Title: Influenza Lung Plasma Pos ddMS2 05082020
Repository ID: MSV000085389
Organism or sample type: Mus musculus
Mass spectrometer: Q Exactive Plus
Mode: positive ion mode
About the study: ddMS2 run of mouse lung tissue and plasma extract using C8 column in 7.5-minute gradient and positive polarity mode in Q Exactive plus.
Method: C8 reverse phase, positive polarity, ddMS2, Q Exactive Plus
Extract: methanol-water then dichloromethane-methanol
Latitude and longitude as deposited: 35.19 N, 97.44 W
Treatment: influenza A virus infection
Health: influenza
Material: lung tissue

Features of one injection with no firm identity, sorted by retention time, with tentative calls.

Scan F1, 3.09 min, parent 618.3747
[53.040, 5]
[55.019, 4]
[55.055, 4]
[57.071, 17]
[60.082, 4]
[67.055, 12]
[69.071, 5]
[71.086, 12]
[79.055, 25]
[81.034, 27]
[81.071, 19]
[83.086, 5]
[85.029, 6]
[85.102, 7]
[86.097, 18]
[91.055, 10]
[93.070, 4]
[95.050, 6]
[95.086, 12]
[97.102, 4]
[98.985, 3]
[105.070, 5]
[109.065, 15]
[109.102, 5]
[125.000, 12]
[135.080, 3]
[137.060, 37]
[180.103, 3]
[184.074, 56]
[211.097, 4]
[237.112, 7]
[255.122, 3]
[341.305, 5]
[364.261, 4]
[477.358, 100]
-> Best ion formula, uncertain: C31H57NO9P+. Class: Glycerophospholipids.
Annotated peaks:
- 55.055 C4H7+
- 57.071 C4H9+
- 60.082 C3H10N+
- 67.055 C5H7+
- 69.071 C5H9+
- 71.086 C5H11+
- 79.055 C6H7+
- 81.034 C5H5O+
- 81.071 C6H9+
- 83.086 C6H11+
- 85.029 C4H5O2+
- 85.102 C6H13+
- 86.097 C5H12N+
- 91.055 C7H7+
- 93.070 C7H9+
- 95.050 C6H7O+
- 95.086 C7H11+
- 105.070 C8H9+
- 109.065 C7H9O+
- 109.102 C8H13+
- 125.000 C2H6O4P+
- 137.060 C8H9O2+
- 184.074 C5H15NO4P+
- 237.112 C13H17O4+
- 341.305 C21H41O3+
- 477.358 C29H49O5+ loss of C2H8NO4P

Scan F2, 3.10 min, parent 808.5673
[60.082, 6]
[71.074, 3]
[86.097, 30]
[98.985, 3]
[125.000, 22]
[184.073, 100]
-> [M+H]+ of C42H82NO11P; a weak lead is CCCCCCCCCCCCCCCC(=O)OCC(COP(=O)([O-])OCC[N+](C)(C)C)OC(=O)CCCCCCCC1OOC(CCCCCCCC)O1 or something close to it.
Ranked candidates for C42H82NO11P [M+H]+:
- CCCCCCCCCCCCCCCC(=O)OCC(COP(=O)([O-])OCC[N+](C)(C)C)OC(=O)CCCCCCCC1OOC(CCCCCCCC)O1, p=33%
- something else, p=67%
Annotated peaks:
- 60.082 C3H10N+
- 86.097 C5H12N+
- 125.000 C2H6O4P+
- 184.073 C5H15NO4P+

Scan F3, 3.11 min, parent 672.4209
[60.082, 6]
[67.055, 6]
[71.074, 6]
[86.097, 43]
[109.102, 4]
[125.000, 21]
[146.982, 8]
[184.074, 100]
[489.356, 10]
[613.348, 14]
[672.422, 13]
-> Best ion formula, uncertain: C33H64NNaO9P+.
Annotated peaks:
- 60.082 C3H10N+
- 67.055 C5H7+
- 86.097 C5H12N+
- 109.102 C8H13+
- 146.982 C2H5NaO4P+
- 489.356 C28H50NaO5+ loss of C5H14NO4P
- 613.348 C30H55NaO9P+ loss of C3H9N
- 672.422 C33H64NNaO9P+ (precursor)
